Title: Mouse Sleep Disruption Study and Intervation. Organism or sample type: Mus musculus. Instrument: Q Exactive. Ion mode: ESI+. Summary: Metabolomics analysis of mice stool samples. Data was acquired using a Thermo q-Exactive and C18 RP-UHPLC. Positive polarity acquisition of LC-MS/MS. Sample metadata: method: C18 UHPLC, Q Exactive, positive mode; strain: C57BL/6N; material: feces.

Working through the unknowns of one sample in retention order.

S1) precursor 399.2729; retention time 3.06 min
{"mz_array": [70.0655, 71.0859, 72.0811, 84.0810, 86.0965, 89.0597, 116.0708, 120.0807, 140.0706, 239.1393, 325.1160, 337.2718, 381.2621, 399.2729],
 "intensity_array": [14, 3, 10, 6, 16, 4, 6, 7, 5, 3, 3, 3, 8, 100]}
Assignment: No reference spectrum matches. No formula scored well. Mass differences fit H2O to 381.2621. Fragments with one fitting formula: 116.0708 C5H10NO2+, 89.0597 C4H9O2+, 86.0965 C5H12N+, 84.0810 C5H10N+, 72.0811 C4H10N+, 71.0859 C5H11+, 70.0655 C4H8N+. Commonly read as 89.0597 (polyethylene glycol unit), 86.0965 (leucine or isoleucine immonium), 84.0810 (lysine or pipecolate immonium), though other structures fit.

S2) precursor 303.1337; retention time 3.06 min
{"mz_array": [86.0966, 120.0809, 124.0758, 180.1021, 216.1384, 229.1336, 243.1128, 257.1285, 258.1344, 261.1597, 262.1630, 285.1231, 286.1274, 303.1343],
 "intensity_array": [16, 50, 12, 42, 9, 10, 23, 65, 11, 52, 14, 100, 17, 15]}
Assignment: Ion C16H19N2O4+, likely [M+H]+ of C16H18N2O4; structure open. A better scan would help confirm this. (p = 0.89).
Annotated peaks: 86.0966: C5H12N+; 124.0758: C7H10NO+ (loss of C9H9NO3); 180.1021: C10H14NO2+ (loss of C6H5NO2); 216.1384: C14H18NO+ (loss of C2HNO3); 229.1336: C14H17N2O+ (loss of C2H2O3); 243.1128: C14H15N2O2+ (loss of C2H4O2); 257.1285: C15H17N2O2+ (loss of CH2O2); 285.1231: C16H17N2O3+ (loss of H2O); 303.1343: C16H19N2O4+ (precursor)

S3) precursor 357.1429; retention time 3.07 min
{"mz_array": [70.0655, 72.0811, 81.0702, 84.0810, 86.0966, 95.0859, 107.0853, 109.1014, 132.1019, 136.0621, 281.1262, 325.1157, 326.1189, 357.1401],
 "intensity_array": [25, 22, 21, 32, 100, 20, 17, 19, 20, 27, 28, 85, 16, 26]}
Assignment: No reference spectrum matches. No formula scored well. Fragments with one fitting formula: 109.1014 C8H13+, 107.0853 C8H11+, 95.0859 C7H11+, 86.0966 C5H12N+, 84.0810 C5H10N+, 81.0702 C6H9+, 72.0811 C4H10N+, 70.0655 C4H8N+. Commonly read as 86.0966 (leucine or isoleucine immonium), 84.0810 (lysine or pipecolate immonium), 70.0655 (proline immonium), though other structures fit.

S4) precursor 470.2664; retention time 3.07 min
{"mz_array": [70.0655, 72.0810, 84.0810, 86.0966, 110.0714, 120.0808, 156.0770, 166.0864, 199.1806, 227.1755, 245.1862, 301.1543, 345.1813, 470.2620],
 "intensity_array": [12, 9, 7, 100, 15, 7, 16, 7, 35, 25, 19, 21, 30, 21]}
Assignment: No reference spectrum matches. No formula scored well. Fragments with one fitting formula: 86.0966 C5H12N+, 84.0810 C5H10N+, 72.0810 C4H10N+, 70.0655 C4H8N+. Commonly read as 86.0966 (leucine or isoleucine immonium), though other structures fit.

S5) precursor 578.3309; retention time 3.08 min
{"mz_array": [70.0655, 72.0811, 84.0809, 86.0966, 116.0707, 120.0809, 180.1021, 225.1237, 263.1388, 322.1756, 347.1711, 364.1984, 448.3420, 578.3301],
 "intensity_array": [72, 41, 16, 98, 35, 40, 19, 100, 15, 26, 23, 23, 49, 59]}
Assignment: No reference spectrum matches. No formula scored well. Fragments with one fitting formula: 116.0707 C5H10NO2+, 86.0966 C5H12N+, 84.0809 C5H10N+, 72.0811 C4H10N+, 70.0655 C4H8N+. Commonly read as 86.0966 (leucine or isoleucine immonium), 84.0809 (lysine or pipecolate immonium), 70.0655 (proline immonium), though other structures fit.

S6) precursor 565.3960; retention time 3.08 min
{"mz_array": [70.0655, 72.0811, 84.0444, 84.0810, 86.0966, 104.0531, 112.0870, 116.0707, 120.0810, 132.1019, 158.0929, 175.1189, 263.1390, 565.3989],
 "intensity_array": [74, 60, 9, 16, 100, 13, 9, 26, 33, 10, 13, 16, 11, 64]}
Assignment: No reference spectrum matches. Ranked ion formulas (unconfirmed): C30H53N4O6+ (96% of fragment height). Fragments with one fitting formula: 116.0707 C5H10NO2+, 86.0966 C5H12N+, 84.0810 C5H10N+, 84.0444 C4H6NO+, 72.0811 C4H10N+, 70.0655 C4H8N+. Commonly read as 86.0966 (leucine or isoleucine immonium), 84.0810 (lysine or pipecolate immonium), 70.0655 (proline immonium), though other structures fit.

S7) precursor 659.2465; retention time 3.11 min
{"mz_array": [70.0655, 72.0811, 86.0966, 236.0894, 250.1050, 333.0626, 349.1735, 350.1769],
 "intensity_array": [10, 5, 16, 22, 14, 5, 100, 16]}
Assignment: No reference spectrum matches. No formula scored well. Fragments with one fitting formula: 86.0966 C5H12N+, 72.0811 C4H10N+, 70.0655 C4H8N+. Commonly read as 86.0966 (leucine or isoleucine immonium), though other structures fit.

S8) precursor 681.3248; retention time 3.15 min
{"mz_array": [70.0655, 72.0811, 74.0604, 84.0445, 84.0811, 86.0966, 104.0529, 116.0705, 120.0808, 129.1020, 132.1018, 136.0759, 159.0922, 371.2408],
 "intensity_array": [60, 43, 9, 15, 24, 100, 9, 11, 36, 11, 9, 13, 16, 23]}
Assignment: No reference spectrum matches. No formula scored well. Fragments with one fitting formula: 116.0705 C5H10NO2+, 86.0966 C5H12N+, 84.0811 C5H10N+, 84.0445 C4H6NO+, 74.0604 C3H8NO+, 72.0811 C4H10N+, 70.0655 C4H8N+. Commonly read as 86.0966 (leucine or isoleucine immonium), 84.0811 (lysine or pipecolate immonium), 70.0655 (proline immonium), though other structures fit.

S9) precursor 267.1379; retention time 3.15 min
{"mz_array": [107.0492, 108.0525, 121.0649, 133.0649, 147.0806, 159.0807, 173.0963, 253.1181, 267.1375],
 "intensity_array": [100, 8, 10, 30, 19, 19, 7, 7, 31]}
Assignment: Ion C18H19O2+, likely [M+H]+ of C18H18O2; structure open. (p = 0.78).
Candidates for C18H18O2 [M+H]+, with the chance of each: 0.08 4b,5,6,10b,11,12-hexahydrochrysene-2,8-diol, Oc1ccc2c(c1)CCC1c3ccc(O)cc3CCC21; 0.05 Oc1ccc2c(c1)CCC1(C2)Cc2ccc(O)cc2C1; 0.04 Oc1ccc2c(c1)CC1(CC2)Cc2ccc(O)cc2C1; 0.83 not listed
Annotated peaks: 107.0492: C7H7O+ (loss of C11H12O); 121.0649: C8H9O+ (loss of C10H10O); 133.0649: C9H9O+ (loss of C9H10O); 147.0806: C10H11O+ (loss of C8H8O); 159.0807: C11H11O+ (loss of C7H8O); 173.0963: C12H13O+ (loss of C6H6O); 267.1375: C18H19O2+ (precursor)

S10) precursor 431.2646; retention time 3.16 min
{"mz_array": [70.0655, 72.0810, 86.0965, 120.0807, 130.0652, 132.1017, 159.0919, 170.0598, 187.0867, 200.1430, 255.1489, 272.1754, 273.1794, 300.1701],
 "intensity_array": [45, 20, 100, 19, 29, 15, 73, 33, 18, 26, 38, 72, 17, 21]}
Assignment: [M+H]+ of C23H34N4O4; a weak lead is CCC(C)C(NC(=O)C(NC(=O)C(N)Cc1c[nH]c2ccccc12)C(C)CC)C(=O)O or something close to it. (p = 0.52).
Candidates for C23H34N4O4 [M+H]+, with the chance of each: 0.14 CCC(C)C(NC(=O)C(NC(=O)C(N)Cc1c[nH]c2ccccc12)C(C)CC)C(=O)O; 0.07 CCC(C)C(NC(=O)C(N)Cc1c[nH]c2ccccc12)C(=O)NC(CC(C)C)C(=O)O; 0.79 not listed
Annotated peaks: 70.0655: C4H8N+; 72.0810: C4H10N+; 86.0965: C5H12N+; 130.0652: C9H8N+; 132.1017: C6H14NO2+; 159.0919: C10H11N2+; 170.0598: C11H8NO+; 187.0867: C11H11N2O+; 200.1430: C14H18N+; 255.1489: C16H19N2O+ (loss of C7H16N2O3); 272.1754: C16H22N3O+ (loss of C7H13NO3); 300.1701: C17H22N3O2+ (loss of C6H13NO2)

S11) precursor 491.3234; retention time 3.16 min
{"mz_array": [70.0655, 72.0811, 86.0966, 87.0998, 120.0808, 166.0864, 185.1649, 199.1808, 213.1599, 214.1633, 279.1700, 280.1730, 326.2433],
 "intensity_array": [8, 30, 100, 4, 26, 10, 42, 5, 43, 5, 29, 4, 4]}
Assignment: [M+H]+ of C26H42N4O5; a weak lead is CC(C)CC(N)C(=O)NC(CC(C)C)C(=O)NC(C(=O)NC(Cc1ccccc1)C(=O)O)C(C)C or something close to it. Likely class: Polypeptides. (p = 0.53).
Annotated peaks: 70.0655: C4H8N+; 72.0811: C4H10N+; 86.0966: C5H12N+; 166.0864: C9H12NO2+; 185.1649: C10H21N2O+; 199.1808: C11H23N2O+; 213.1599: C11H21N2O2+; 279.1700: C15H23N2O3+; 326.2433: C17H32N3O3+ (loss of C9H11NO2)

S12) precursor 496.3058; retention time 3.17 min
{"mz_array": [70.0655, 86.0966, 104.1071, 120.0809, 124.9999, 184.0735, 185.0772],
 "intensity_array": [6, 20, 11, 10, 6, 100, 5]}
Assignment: Ion C23H47NO8P+, likely [M+H]+ of C23H46NO8P; structure open. Likely class: Glycerophospholipids. (p = 0.93).
Annotated peaks: 70.0655: C4H8N+; 86.0966: C5H12N+; 104.1071: C5H14NO+; 124.9999: C2H6O4P+; 184.0735: C5H15NO4P+

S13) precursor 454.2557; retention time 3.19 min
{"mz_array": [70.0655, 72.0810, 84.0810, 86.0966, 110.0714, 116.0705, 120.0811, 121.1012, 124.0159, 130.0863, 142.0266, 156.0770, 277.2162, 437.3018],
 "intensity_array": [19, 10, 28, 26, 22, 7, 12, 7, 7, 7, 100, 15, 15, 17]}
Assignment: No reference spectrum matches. No formula scored well. Fragments with one fitting formula: 121.1012 C9H13+, 116.0705 C5H10NO2+, 86.0966 C5H12N+, 84.0810 C5H10N+, 72.0810 C4H10N+, 70.0655 C4H8N+. Commonly read as 86.0966 (leucine or isoleucine immonium), 84.0810 (lysine or pipecolate immonium), 70.0655 (proline immonium), though other structures fit.

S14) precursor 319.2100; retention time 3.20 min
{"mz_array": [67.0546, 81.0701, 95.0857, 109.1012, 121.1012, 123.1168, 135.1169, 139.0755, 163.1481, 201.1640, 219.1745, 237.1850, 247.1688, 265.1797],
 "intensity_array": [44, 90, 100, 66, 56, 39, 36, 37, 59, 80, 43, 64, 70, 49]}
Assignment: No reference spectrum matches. No formula scored well. Mass differences fit 3 H2O to 265.1797. Fragments with one fitting formula: 163.1481 C12H19+, 135.1169 C10H15+, 123.1168 C9H15+, 121.1012 C9H13+, 109.1012 C8H13+, 95.0857 C7H11+, 81.0701 C6H9+, 67.0546 C5H7+.

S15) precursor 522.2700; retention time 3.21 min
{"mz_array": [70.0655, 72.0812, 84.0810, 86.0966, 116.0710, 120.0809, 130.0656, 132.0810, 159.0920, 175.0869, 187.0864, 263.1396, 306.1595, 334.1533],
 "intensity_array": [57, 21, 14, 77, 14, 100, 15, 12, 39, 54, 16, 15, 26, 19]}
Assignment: Ion C28H36N5O5+, likely [M+H]+ of C28H35N5O5; structure open. (p = 0.71).
Annotated peaks: 70.0655: C4H8N+; 72.0812: C4H10N+; 84.0810: C5H10N+; 86.0966: C5H12N+; 116.0710: C5H10NO2+; 130.0656: C9H8N+; 132.0810: C9H10N+; 159.0920: C10H11N2+; 175.0869: C10H11N2O+; 187.0864: C11H11N2O+; 263.1396: C14H19N2O3+; 306.1595: C19H20N3O+; 334.1533: C17H22N2O5+•

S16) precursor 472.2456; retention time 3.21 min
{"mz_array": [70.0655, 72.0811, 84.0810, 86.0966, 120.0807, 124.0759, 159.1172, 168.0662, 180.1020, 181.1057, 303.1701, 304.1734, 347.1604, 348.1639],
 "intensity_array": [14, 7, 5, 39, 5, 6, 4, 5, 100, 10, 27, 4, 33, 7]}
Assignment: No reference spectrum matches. No formula scored well. Fragments with one fitting formula: 168.0662 C8H10NO3+, 86.0966 C5H12N+, 72.0811 C4H10N+, 70.0655 C4H8N+. Commonly read as 86.0966 (leucine or isoleucine immonium), though other structures fit.

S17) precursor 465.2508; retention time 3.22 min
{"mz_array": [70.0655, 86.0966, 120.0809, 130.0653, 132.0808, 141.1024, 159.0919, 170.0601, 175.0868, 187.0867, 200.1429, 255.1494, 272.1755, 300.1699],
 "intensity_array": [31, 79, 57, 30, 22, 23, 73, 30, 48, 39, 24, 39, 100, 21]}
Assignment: Ion C26H33N4O4+, likely [M+H]+ of C26H32N4O4; structure open. (p = 0.96).
Candidates for C26H32N4O4 [M+H]+, with the chance of each: 0.23 CCC(C)C(NC(=O)C(N)Cc1c[nH]c2ccccc12)C(=O)NC(Cc1ccccc1)C(=O)O; 0.04 CCC(C)C(NC(=O)C(Cc1c[nH]c2ccccc12)NC(=O)C(N)Cc1ccccc1)C(=O)O; 0.73 not listed
Annotated peaks: 70.0655: C4H8N+; 86.0966: C5H12N+; 130.0653: C9H8N+; 132.0808: C9H10N+; 141.1024: C7H13N2O+; 159.0919: C10H11N2+; 170.0601: C11H8NO+; 175.0868: C10H11N2O+; 187.0867: C11H11N2O+; 200.1429: C14H18N+; 255.1494: C16H19N2O+; 272.1755: C16H22N3O+ (loss of C10H11NO3); 300.1699: C17H22N3O2+ (loss of C9H11NO2)

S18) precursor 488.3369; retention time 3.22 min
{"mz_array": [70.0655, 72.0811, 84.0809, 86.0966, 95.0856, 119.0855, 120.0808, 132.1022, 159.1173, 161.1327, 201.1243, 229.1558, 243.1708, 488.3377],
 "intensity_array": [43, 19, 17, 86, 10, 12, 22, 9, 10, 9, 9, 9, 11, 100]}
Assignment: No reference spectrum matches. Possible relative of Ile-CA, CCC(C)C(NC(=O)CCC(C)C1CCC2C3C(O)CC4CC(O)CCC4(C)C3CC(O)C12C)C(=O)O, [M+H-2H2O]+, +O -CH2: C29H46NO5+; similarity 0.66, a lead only. No formula scored well. Fragments with one fitting formula: 161.1327 C12H17+, 159.1173 C12H15+, 132.1022 C6H14NO2+, 119.0855 C9H11+, 95.0856 C7H11+, 86.0966 C5H12N+, 84.0809 C5H10N+, 72.0811 C4H10N+, 70.0655 C4H8N+. Commonly read as 86.0966 (leucine or isoleucine immonium), 84.0809 (lysine or pipecolate immonium), 70.0655 (proline immonium), though other structures fit.

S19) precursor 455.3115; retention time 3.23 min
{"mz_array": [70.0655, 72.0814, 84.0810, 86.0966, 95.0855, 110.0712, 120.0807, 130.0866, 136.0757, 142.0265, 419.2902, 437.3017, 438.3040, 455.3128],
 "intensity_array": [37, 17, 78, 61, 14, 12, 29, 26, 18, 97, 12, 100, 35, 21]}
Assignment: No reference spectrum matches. No formula scored well. Mass differences fit H2O to 437.3017, 2 H2O to 419.2902. Fragments with one fitting formula: 130.0866 C6H12NO2+, 110.0712 C5H8N3+, 95.0855 C7H11+, 86.0966 C5H12N+, 84.0810 C5H10N+, 72.0814 C4H10N+, 70.0655 C4H8N+. Commonly read as 86.0966 (leucine or isoleucine immonium), 84.0810 (lysine or pipecolate immonium), 70.0655 (proline immonium), though other structures fit.

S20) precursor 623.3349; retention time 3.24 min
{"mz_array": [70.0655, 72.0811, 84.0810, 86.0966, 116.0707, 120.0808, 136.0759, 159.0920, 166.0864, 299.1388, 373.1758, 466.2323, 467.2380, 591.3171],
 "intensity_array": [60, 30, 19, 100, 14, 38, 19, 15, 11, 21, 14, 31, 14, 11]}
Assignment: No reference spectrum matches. No formula scored well. Fragments with one fitting formula: 159.0920 C10H11N2+, 116.0707 C5H10NO2+, 86.0966 C5H12N+, 84.0810 C5H10N+, 72.0811 C4H10N+, 70.0655 C4H8N+. Commonly read as 86.0966 (leucine or isoleucine immonium), 84.0810 (lysine or pipecolate immonium), 70.0655 (proline immonium), though other structures fit.

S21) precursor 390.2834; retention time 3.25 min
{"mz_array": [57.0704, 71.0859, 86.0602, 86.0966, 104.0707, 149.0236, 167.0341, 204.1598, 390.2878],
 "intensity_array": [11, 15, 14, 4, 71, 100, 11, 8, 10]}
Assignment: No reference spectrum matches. No formula scored well. Fragments with one fitting formula: 104.0707 C4H10NO2+, 86.0602 C4H8NO+, 71.0859 C5H11+, 57.0704 C4H9+.

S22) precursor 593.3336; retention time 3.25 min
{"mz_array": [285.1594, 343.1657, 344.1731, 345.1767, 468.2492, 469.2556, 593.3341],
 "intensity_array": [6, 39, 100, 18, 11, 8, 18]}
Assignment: Ion C33H45N4O6+, likely [M+H]+ of C33H44N4O6; structure open. Likely class: Tetrapyrroles and derivatives. (p = 0.74).
Candidates for C33H44N4O6 [M+H]+, with the chance of each: 0.16 CCC1=C(C)C(Cc2[nH]c(C=C3N=C(CC4NC(=O)C(C)C4CC)C(C)=C3CCC(=O)O)c(CCC(=O)O)c2C)NC1=O (in silico); 0.84 not listed
Annotated peaks: 285.1594: C17H21N2O2+; 343.1657: C19H23N2O4+; 344.1731: C19H24N2O4+•; 468.2492: C26H34N3O5+ (loss of C7H11NO); 593.3341: C33H45N4O6+ (precursor)

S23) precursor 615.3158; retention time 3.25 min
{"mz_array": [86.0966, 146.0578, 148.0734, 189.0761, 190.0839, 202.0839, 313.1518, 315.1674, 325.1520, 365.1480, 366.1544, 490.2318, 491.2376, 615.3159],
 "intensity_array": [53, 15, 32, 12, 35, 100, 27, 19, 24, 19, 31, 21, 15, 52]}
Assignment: [M+Na]+ of C33H44N4O6; best candidate, uncertain: Urobilinogen, CCC1=C(C)C(Cc2[nH]c(Cc3[nH]c(CC4NC(=O)C(C)=C4CC)c(C)c3CCC(=O)O)c(CCC(=O)O)c2C)NC1=O. Likely class: Tetrapyrroles and derivatives. (p = 0.63).
Candidates for C33H44N4O6 [M+Na]+, with the chance of each: 0.63 Urobilinogen, CCC1=C(C)C(Cc2[nH]c(Cc3[nH]c(CC4NC(=O)C(C)=C4CC)c(C)c3CCC(=O)O)c(CCC(=O)O)c2C)NC1=O; 0.04 CCC1=C(C)C(Cc2[nH]c(Cc3[nH]c(CC4NC(=O)C(CC)=C4C)c(C)c3CCC(=O)O)c(CCC(=O)O)c2C)NC1=O; 0.33 not listed
Annotated peaks: 86.0966: C5H12N+; 146.0578: C7H9NNaO+; 148.0734: C7H11NNaO+; 189.0761: C8H13O5+; 190.0839: C9H13NNaO2+; 202.0839: C10H13NNaO2+; 491.2376: C26H34N3NaO5+•; 615.3159: C33H44N4NaO6+ (precursor)

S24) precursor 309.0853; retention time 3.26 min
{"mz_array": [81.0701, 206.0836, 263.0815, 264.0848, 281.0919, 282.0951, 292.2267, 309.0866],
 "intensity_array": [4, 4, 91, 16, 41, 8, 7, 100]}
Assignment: Likely Flazin, O=C(O)c1cc2c([nH]c3ccccc32)c(-c2ccc(CO)o2)n1 (C17H12N2O4, [M+H]+). Likely class: Harmala alkaloids. (p = 0.79).
Candidates for C17H12N2O4 [M+H]+, with the chance of each: 0.79 Flazin, O=C(O)c1cc2c([nH]c3ccccc32)c(-c2ccc(CO)o2)n1; 0.21 not listed
Annotated peaks: 263.0815: C16H11N2O2+ (loss of CH2O2); 281.0919: C16H13N2O3+ (loss of CO); 309.0866: C17H13N2O4+ (precursor)

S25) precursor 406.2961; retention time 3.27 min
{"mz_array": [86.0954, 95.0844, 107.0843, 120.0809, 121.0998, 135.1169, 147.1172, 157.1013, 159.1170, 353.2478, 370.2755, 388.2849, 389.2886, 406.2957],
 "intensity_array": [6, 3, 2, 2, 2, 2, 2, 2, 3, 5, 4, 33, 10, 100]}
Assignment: Ion formula probably C24H40NO4+. This ion alone may not settle the call. (p = 0.65).
Annotated peaks: 135.1169: C10H15+; 147.1172: C11H15+; 157.1013: C12H13+; 159.1170: C12H15+; 353.2478: C24H33O2+ (loss of 2 H2O + NH3); 370.2755: C24H36NO2+ (loss of 2 H2O); 388.2849: C24H38NO3+ (loss of H2O); 406.2957: C24H40NO4+ (precursor)

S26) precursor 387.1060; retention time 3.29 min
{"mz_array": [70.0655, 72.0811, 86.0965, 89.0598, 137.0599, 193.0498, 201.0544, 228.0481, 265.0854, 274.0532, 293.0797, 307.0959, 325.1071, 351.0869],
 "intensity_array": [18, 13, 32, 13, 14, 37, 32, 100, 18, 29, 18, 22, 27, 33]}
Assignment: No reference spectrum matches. Ranked ion formulas (unconfirmed): C12H23N2O10S+ (91% of fragment height). Mass differences fit 2 H2O to 351.0869. Fragments with one fitting formula: 89.0598 C4H9O2+, 86.0965 C5H12N+, 72.0811 C4H10N+, 70.0655 C4H8N+. Commonly read as 70.0655 (proline immonium), though other structures fit.

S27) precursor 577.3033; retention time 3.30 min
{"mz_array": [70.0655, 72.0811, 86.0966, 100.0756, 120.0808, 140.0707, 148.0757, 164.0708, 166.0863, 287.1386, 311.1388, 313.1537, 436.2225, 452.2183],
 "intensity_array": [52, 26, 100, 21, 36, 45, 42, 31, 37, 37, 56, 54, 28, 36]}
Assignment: Ion formula probably C32H41N4O6+. (p = 0.56).
Annotated peaks: 70.0655: C4H8N+; 72.0811: C4H10N+; 86.0966: C5H12N+; 100.0756: C5H10NO+; 140.0707: C7H10NO2+; 148.0757: C9H10NO+; 164.0708: C9H10NO2+; 166.0863: C9H12NO2+; 287.1386: C16H19N2O3+; 311.1388: C18H19N2O3+; 313.1537: C18H21N2O3+; 436.2225: C25H30N3O4+ (loss of C7H11NO2); 452.2183: C25H30N3O5+ (loss of C7H11NO)

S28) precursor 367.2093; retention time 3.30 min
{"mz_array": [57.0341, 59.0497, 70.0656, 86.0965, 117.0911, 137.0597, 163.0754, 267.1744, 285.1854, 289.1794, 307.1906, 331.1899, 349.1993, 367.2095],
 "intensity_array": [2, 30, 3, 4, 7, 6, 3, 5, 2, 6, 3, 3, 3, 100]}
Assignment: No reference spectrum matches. No formula scored well. Mass differences fit H2O to 349.1993. Fragments with one fitting formula: 86.0965 C5H12N+, 70.0656 C4H8N+, 59.0497 C3H7O+, 57.0341 C3H5O+.

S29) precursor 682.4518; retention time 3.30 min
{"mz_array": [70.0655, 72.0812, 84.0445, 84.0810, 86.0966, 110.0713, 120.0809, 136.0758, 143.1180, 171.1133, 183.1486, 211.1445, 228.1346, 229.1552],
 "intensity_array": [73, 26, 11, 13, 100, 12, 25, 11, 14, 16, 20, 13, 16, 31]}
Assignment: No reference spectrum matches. No formula scored well. Fragments with one fitting formula: 110.0713 C5H8N3+, 86.0966 C5H12N+, 84.0810 C5H10N+, 84.0445 C4H6NO+, 72.0812 C4H10N+, 70.0655 C4H8N+. Commonly read as 86.0966 (leucine or isoleucine immonium), 70.0655 (proline immonium), though other structures fit.
